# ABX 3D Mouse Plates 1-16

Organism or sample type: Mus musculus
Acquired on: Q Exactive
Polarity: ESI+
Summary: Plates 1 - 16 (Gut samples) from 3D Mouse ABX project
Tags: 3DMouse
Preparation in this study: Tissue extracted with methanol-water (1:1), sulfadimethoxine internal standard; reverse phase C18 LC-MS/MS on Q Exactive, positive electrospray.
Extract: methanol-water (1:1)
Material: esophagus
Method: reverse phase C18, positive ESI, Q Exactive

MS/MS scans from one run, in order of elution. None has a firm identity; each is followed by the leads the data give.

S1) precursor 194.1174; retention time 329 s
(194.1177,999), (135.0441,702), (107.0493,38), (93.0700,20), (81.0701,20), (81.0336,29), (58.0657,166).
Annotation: [M]+ of C11H16NO2; best candidate, uncertain: (4-carboxyphenyl)methyl-trimethylazanium, C[N+](C)(C)Cc1ccc(C(=O)O)cc1.
Assigned peaks: 194.1177 = precursor | 135.0441 = C8H7O2+ | 107.0493 = C7H7O+ | 81.0336 = C5H5O+ | 58.0657 = C3H8N+
Candidates for C11H16NO2 [M]+, with the chance of each: (4-carboxyphenyl)methyl-trimethylazanium, C[N+](C)(C)Cc1ccc(C(=O)O)cc1, p=0.57 | (3-carboxyphenyl)methyl-trimethylazanium, C[N+](C)(C)Cc1cccc(C(=O)O)c1, p=0.06 | none of these, p=0.37

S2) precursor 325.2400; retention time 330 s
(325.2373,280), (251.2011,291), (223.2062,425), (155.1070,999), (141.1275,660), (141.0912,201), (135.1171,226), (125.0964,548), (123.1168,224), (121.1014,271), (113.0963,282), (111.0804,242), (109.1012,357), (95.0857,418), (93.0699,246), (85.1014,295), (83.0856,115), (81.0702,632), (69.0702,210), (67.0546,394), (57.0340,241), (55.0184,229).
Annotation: Ion formula probably C19H33O4+.
Assigned peaks: 325.2373 = precursor | 251.2011 = C16H27O2+ | 223.2062 = C15H27O+ | 155.1070 = C9H15O2+ | 141.1275 = C9H17O+ | 141.0912 = C8H13O2+ | 135.1171 = C10H15+ | 125.0964 = C8H13O+ | 123.1168 = C9H15+ | 121.1014 = C9H13+ | 113.0963 = C7H13O+ | 111.0804 = C7H11O+ | 109.1012 = C8H13+ | 95.0857 = C7H11+ | 93.0699 = C7H9+ | 85.1014 = C6H13+ | 83.0856 = C6H11+ | 81.0702 = C6H9+ | 69.0702 = C5H9+ | 67.0546 = C5H7+ | 57.0340 = C3H5O+ | 55.0184 = C3H3O+

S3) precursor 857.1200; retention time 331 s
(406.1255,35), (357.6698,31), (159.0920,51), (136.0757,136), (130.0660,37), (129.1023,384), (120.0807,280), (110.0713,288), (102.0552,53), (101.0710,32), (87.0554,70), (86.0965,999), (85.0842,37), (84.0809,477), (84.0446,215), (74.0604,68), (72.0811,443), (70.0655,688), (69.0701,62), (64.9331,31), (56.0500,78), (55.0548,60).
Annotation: Small ions: 159.0920 C10H11N2+, 129.1023 C6H13N2O+, 120.0807 C8H10N+, 110.0713 C5H8N3+, 102.0552 C4H8NO2+, 87.0554 C3H7N2O+, 86.0965 C5H12N+, 84.0809 C5H10N+, 84.0446 C4H6NO+, 74.0604 C3H8NO+, 72.0811 C4H10N+, 70.0655 C4H8N+, 69.0701 C5H9+, 56.0500 C3H6N+, 55.0548 C4H7+. Possible markers: 120.0807 (phenylalanine immonium), 110.0713 (histidine immonium), 86.0965 (leucine or isoleucine immonium).

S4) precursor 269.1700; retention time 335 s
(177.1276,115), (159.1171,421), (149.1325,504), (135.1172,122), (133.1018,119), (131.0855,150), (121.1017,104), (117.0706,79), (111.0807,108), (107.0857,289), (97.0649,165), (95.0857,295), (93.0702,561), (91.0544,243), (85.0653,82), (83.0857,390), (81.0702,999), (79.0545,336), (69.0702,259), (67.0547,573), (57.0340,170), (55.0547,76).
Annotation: Small ions: 149.1325 C11H17+, 135.1172 C10H15+, 133.1018 C10H13+, 121.1017 C9H13+, 111.0807 C7H11O+, 107.0857 C8H11+, 97.0649 C6H9O+, 95.0857 C7H11+, 93.0702 C7H9+, 91.0544 C7H7+, 85.0653 C5H9O+, 83.0857 C6H11+, 81.0702 C6H9+, 79.0545 C6H7+, 69.0702 C5H9+, 67.0547 C5H7+, 57.0340 C3H5O+, 55.0547 C4H7+. Possible markers: 91.0544 (benzyl or tropylium).

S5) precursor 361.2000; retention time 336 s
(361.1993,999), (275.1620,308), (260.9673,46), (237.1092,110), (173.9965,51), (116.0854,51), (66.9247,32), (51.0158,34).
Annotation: Ion formula probably C19H30NaO5+. This scan alone may not settle the call.
Assigned peaks: 361.1993 = precursor | 275.1620 = C15H24NaO3+ | 237.1092 = C11H18NaO4+

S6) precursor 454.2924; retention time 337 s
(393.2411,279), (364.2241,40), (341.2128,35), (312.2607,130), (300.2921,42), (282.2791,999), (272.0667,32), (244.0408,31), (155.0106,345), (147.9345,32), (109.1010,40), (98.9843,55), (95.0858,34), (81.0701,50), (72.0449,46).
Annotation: Likely the lipid LPE 16:0 (C21H44NO7P, [M+H]+).
Assigned peaks: 393.2411 = C19H38O6P+ | 364.2241 = C17H35NO5P+ | 282.2791 = C18H36NO+ | 155.0106 = C3H8O5P+ | 109.1010 = C8H13+ | 98.9843 = H4O4P+ | 81.0701 = C6H9+ | 72.0449 = C3H6NO+

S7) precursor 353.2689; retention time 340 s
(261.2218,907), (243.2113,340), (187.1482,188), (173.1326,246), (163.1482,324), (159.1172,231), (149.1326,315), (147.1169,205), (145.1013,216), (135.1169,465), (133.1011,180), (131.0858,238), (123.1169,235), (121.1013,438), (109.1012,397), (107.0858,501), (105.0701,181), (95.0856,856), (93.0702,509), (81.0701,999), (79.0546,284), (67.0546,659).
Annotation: A weak lead: MG 18:3, C21H36O4, [M+H]+.
Assigned peaks: 261.2218 = C18H29O+ | 243.2113 = C18H27+ | 187.1482 = C14H19+ | 173.1326 = C13H17+ | 163.1482 = C12H19+ | 159.1172 = C12H15+ | 149.1326 = C11H17+ | 147.1169 = C11H15+ | 145.1013 = C11H13+ | 135.1169 = C10H15+ | 133.1011 = C10H13+ | 131.0858 = C10H11+ | 123.1169 = C9H15+ | 121.1013 = C9H13+ | 109.1012 = C8H13+ | 107.0858 = C8H11+ | 105.0701 = C8H9+ | 95.0856 = C7H11+ | 93.0702 = C7H9+ | 81.0701 = C6H9+ | 79.0546 = C6H7+ | 67.0546 = C5H7+

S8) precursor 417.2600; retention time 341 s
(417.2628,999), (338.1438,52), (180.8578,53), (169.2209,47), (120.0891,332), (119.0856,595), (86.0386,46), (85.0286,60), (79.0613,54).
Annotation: Ion formula probably C23H38NaO5+. This scan alone may not settle the call.
Assigned peaks: 417.2628 = precursor | 119.0856 = C9H11+ | 85.0286 = C4H5O2+
Candidates for C23H38O5 [M+Na]+, with the chance of each: Gemeprost, CCCCC(C)(C)C(O)C=CC1C(O)CC(=O)C1CCCCC=CC(=O)OC, p=0.15 | none of these, p=0.85

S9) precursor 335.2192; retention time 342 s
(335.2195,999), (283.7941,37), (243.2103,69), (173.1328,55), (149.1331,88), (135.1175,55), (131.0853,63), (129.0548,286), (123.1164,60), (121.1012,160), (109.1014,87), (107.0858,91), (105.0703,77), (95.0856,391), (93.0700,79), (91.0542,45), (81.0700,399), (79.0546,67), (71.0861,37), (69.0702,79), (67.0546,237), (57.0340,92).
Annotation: C18H32NaO4+; most likely C18H32O4 as [M+Na]+. No structure assigned.
Assigned peaks: 335.2195 = precursor | 243.2103 = C18H27+ | 173.1328 = C13H17+ | 149.1331 = C11H17+ | 135.1175 = C10H15+ | 131.0853 = C10H11+ | 129.0548 = C6H9O3+ | 123.1164 = C9H15+ | 121.1012 = C9H13+ | 109.1014 = C8H13+ | 107.0858 = C8H11+ | 105.0703 = C8H9+ | 95.0856 = C7H11+ | 93.0700 = C7H9+ | 91.0542 = C7H7+ | 81.0700 = C6H9+ | 79.0546 = C6H7+ | 71.0861 = C5H11+ | 69.0702 = C5H9+ | 67.0546 = C5H7+ | 57.0340 = C3H5O+

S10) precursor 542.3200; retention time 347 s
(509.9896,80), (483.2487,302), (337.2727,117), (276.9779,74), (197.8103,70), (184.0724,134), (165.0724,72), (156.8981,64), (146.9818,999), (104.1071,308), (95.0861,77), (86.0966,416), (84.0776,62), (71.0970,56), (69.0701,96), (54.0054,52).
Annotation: C26H50NNaO7P+; most likely C26H50NO7P as [M+Na]+. No structure assigned. Class: Glycerophospholipids.
Assigned peaks: 483.2487 = C23H41NaO7P+ | 184.0724 = C9H12O4+• | 146.9818 = C2H5NaO4P+ | 104.1071 = C5H14NO+ | 95.0861 = C7H11+ | 86.0966 = C5H12N+ | 69.0701 = C5H9+

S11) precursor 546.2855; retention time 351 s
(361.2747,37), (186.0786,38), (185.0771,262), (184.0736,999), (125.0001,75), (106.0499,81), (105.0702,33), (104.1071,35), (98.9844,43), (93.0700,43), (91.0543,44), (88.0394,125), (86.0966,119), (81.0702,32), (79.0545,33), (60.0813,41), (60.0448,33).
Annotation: A weak lead: LPS 20:4, C26H44NO9P, [M+H]+.
Assigned peaks: 184.0736 = C5H15NO4P+ | 125.0001 = C2H6O4P+ | 106.0499 = C3H8NO3+ | 98.9844 = H4O4P+ | 93.0700 = C7H9+ | 91.0543 = C7H7+ | 88.0394 = C3H6NO2+ | 86.0966 = C5H12N+ | 60.0813 = C3H10N+

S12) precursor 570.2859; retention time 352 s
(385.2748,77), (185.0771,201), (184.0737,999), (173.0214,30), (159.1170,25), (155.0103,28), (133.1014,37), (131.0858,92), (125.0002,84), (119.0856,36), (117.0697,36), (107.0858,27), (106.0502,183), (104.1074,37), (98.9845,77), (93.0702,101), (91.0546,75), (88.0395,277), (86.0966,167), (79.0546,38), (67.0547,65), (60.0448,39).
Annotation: A weak lead: LPS 22:6, C28H44NO9P, [M+H]+.
Assigned peaks: 385.2748 = C25H37O3+ | 184.0737 = C5H15NO4P+ | 131.0858 = C10H11+ | 125.0002 = C2H6O4P+ | 106.0502 = C3H8NO3+ | 98.9845 = H4O4P+ | 93.0702 = C7H9+ | 91.0546 = C7H7+ | 88.0395 = C3H6NO2+ | 86.0966 = C5H12N+ | 67.0547 = C5H7+

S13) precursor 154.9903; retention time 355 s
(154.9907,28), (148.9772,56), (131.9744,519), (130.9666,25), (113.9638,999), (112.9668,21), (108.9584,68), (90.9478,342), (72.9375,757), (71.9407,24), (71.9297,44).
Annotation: Reads as inorganic or metal-containing ion.

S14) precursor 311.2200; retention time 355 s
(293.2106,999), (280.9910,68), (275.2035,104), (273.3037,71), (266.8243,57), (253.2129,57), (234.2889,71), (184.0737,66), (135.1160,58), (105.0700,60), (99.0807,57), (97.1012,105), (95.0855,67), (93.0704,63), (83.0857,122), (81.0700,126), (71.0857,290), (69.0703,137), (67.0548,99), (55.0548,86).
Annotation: Ion formula probably C18H31O4+. This ion alone may not settle the call.
Assigned peaks: 293.2106 = C18H29O3+ | 135.1160 = C10H15+ | 105.0700 = C8H9+ | 99.0807 = C6H11O+ | 97.1012 = C7H13+ | 95.0855 = C7H11+ | 93.0704 = C7H9+ | 83.0857 = C6H11+ | 81.0700 = C6H9+ | 71.0857 = C5H11+ | 69.0703 = C5H9+ | 67.0548 = C5H7+ | 55.0548 = C4H7+

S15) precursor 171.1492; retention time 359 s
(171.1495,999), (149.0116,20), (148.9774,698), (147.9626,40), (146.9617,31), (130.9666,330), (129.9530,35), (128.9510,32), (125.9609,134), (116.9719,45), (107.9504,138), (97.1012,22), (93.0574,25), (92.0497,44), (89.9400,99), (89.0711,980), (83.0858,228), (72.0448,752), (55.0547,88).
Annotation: [M+H]+ of C9H18N2O; a weak lead is 3-Cyclohexyl-1,1-dimethylurea, CN(C)C(=O)NC1CCCCC1 or something close to it.
Assigned peaks: 171.1495 = precursor | 92.0497 = C6H6N+ | 89.0711 = C3H9N2O+ | 83.0858 = C6H11+ | 72.0448 = C3H6NO+ | 55.0547 = C4H7+
Candidates for C9H18N2O [M+H]+, with the chance of each: 3-Cyclohexyl-1,1-dimethylurea, CN(C)C(=O)NC1CCCCC1, p=0.35 | none of these, p=0.65
